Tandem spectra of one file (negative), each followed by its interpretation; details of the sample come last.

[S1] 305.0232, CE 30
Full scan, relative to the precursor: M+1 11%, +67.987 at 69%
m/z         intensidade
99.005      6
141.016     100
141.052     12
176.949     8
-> Ranked ion formulas (unconfirmed): C10H7F2N2O7- 0.10. Eluted at 763 s.

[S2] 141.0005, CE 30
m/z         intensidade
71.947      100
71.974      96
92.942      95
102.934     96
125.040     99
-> Reads as inorganic or metal-containing ion. The spectrum may be mixed. Eluted at 772 s.

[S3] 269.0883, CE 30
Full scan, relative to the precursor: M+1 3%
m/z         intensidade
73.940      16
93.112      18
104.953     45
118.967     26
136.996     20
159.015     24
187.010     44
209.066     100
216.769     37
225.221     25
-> Best ion formula, uncertain: C9H17O9-. This scan alone may not settle the call. Eluted at 697 s.

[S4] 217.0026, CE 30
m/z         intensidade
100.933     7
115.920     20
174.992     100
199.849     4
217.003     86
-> Best ion formula, uncertain: C7H6ClN2O4-. This scan alone may not settle the call. Eluted at 780 s.
Peaks:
174.992 = C5H4ClN2O3- loss of C2H2O
217.003 = C7H6ClN2O4- precursor

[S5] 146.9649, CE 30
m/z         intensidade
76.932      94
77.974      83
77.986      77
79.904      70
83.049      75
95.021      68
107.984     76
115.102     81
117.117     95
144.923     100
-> Reads as inorganic or metal-containing ion. Eluted at 767 s.

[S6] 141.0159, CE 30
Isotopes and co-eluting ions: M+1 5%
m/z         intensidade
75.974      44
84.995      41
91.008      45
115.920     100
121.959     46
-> Reads as inorganic or metal-containing ion. Eluted at 754 s.

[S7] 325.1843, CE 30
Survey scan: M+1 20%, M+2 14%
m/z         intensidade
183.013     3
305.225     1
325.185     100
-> Ion C18H29O3S-, likely [M-H]- of C18H30O3S; structure open. Class: Benzene and substituted derivatives. This scan alone may not settle the call. Eluted at 748 s.
Possible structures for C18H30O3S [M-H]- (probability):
4-dodecan-3-ylbenzenesulfonic acid, CCCCCCCCCC(CC)c1ccc(S(=O)(=O)O)cc1 0.16
4-dodecan-6-ylbenzenesulfonic acid, CCCCCCC(CCCCC)c1ccc(S(=O)(=O)O)cc1 0.11
4-dodecan-2-ylbenzenesulfonic acid, CCCCCCCCCCC(C)c1ccc(S(=O)(=O)O)cc1 0.06
Dodecylbenzenesulfonic acid, CCCCCCCCCCCCc1ccc(S(=O)(=O)O)cc1 0.05
something else 0.62
Peaks:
183.013 = C8H7O3S-
325.185 = C18H29O3S- precursor

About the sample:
Source: Homo sapiens
Mass spectrometer: Thermo Q Exactive HF hybrid Orbitrap
Preparation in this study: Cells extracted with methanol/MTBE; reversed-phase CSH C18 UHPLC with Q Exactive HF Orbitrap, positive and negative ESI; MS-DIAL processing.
Method: reversed phase C18, negative mode
Treatment: fatty acid supplementation
Mass range: lowmz
Genotype: HADHA mutant
Material: iPSC-derived cardiomyocytes
Time: 6 days
Data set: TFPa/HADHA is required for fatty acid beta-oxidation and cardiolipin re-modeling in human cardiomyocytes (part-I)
